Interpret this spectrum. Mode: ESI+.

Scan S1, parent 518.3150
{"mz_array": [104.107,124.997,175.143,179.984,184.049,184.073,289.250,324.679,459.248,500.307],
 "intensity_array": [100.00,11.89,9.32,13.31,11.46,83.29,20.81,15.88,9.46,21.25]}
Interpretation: Losses from the precursor: H2O to 500.307. By mass alone: 104.107 C5H14NO+. Possible markers: 104.107 (choline). Formula: undetermined. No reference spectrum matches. RT = 881 s

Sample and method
Source: Homo sapiens
Instrument: 6545 Q-TOF LC/MS
Sample: gradient duration: 120 min; dose: 10 uL injection
Project: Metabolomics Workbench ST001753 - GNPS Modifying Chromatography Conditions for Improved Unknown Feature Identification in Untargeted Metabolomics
